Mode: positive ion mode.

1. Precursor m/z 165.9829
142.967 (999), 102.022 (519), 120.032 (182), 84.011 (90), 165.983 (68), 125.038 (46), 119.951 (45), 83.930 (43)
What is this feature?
Likely inorganic or metal-containing ion. Confidence 0.80. Observed at 32 s.

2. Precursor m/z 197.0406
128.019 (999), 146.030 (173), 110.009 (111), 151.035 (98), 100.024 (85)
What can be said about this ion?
Likely magnesium adduct ion: MgC6H9N2O4+. Confidence 0.82. Observed at 36 s.

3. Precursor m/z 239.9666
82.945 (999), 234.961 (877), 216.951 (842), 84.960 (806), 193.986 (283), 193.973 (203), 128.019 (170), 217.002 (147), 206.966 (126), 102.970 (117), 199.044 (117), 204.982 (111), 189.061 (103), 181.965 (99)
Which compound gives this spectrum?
Likely inorganic or metal-containing ion. Confidence 0.80. Observed at 36 s.

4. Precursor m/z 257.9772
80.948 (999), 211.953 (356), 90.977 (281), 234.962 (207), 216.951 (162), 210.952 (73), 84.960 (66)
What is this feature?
Likely inorganic or metal-containing ion. Confidence 0.80. Observed at 36 s.

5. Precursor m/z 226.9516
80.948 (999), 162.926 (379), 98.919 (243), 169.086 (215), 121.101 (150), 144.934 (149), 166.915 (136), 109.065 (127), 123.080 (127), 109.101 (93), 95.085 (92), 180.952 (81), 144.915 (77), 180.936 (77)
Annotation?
Likely inorganic or metal-containing ion. A better scan would help confirm this. Confidence 0.78. Observed at 38 s.

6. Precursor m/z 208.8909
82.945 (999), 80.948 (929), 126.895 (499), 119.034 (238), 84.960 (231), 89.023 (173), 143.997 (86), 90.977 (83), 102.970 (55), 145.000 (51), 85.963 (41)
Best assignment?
Likely inorganic or metal-containing ion. Confidence 0.80. Observed at 39 s.

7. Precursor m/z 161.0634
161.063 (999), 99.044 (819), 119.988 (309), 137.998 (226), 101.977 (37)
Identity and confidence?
Tentative composition C7H13O2S+. Another ion of the same compound would help confirm this. Confidence 0.61. Observed at 44 s.
Peaks:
- 99.044 C5H7O2+ loss of C2H6S
- 161.063 C7H13O2S+ (precursor)

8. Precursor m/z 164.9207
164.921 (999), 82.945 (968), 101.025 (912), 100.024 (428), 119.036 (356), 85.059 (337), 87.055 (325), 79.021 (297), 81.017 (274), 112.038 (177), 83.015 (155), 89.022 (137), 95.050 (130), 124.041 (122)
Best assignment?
No confident match or formula. Observed at 46 s.

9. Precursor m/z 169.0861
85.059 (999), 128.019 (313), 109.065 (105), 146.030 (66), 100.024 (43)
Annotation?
Composition C9H13O3+; not identified further. A better scan would help confirm this. Much of the strong signal is not assigned to this ion. Observed at 46 s.

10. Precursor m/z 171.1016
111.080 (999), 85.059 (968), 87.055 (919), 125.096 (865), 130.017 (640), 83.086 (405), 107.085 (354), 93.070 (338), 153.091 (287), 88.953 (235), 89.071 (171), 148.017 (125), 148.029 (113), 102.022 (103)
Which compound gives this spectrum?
Likely formula C9H14O3 ([M+H]+, ion C9H15O3+). Observed at 48 s.

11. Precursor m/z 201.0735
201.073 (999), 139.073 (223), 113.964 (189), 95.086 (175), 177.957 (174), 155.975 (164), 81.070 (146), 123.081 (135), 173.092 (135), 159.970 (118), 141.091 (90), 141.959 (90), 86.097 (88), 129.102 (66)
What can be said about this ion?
No annotation. Observed at 56 s.

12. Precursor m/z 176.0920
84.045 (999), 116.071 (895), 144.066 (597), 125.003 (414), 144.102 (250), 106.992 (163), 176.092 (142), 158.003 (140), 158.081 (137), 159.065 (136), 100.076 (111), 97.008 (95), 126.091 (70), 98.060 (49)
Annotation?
Tentatively dimethyl 2-aminopentanedioate, COC(=O)CCC(N)C(=O)OC (C7H13NO4, [M+H]+). Confidence 0.67. Observed at 59 s.
Peaks:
- 84.045 C4H6NO+ loss of C3H8O3
- 98.060 C5H8NO+ loss of C2H6O3
- 100.076 C5H10NO+ loss of C2H4O3
- 116.071 C5H10NO2+ loss of C2H4O2
- 144.066 C6H10NO3+ loss of CH4O
- 158.081 C7H12NO3+ loss of H2O
- 159.065 C7H11O4+ loss of NH3
- 176.092 C7H14NO4+ (precursor)
Candidates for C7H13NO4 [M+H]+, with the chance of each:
- dimethyl 2-aminopentanedioate, COC(=O)CCC(N)C(=O)OC 67%
- not listed 33%

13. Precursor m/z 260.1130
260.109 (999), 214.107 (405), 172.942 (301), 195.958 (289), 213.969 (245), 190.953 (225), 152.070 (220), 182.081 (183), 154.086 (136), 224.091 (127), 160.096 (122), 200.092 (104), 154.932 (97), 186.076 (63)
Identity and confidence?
Precursor loses 2 H2O to 224.091, CH2O2 to 214.107, C2H4O2 to 200.092. By mass alone: 160.096 C7H14NO3+, 154.086 C8H12NO2+, 152.070 C8H10NO2+. Observed at 68 s.

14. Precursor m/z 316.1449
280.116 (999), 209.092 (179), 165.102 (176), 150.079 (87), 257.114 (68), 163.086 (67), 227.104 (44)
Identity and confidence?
By mass alone: 165.102 C9H13N2O+, 163.086 C9H11N2O+. Observed at 74 s.

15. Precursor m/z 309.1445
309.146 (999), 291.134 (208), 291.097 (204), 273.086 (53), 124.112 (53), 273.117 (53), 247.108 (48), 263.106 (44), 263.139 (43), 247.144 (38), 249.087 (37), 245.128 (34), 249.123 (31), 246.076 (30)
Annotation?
Composition C15H21N2O5+; not identified further. A better scan would help confirm this. Confidence 0.96. Observed at 128 s.
Peaks:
- 124.112 C8H14N+
- 245.128 C14H17N2O2+ loss of CH2O2 + H2O
- 246.076 C13H12NO4+ loss of C2H9NO
- 247.108 C13H15N2O3+ loss of C2H6O2
- 247.144 C14H19N2O2+ loss of CH2O3
- 249.087 C12H13N2O4+ loss of C3H8O
- 249.123 C13H17N2O3+ loss of C2H4O2
- 263.139 C14H19N2O3+ loss of CH2O2
- 291.134 C15H19N2O4+ loss of H2O
- 309.146 C15H21N2O5+ (precursor)

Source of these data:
Source given for the study: environmental samples
Instrument: Q Exactive
Study design: Ocean dissolved organic matter (DOM) from a coastal pier was extracted on PPL sorbent at different sample pH values to optimize extraction. Duplicate extractions at pH 3 to 6 are compared, with blanks included.
Preparation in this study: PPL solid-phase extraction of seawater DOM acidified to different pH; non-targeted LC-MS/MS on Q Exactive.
Setting: coastal pier, seawater
Material: seawater dissolved organic matter
Treatment: sample pH 5 before extraction
Extract: PPL solid-phase extraction at pH 5
Data set: Non-targted LC-MS/MS of SIO Pier DOM samples pH-opti
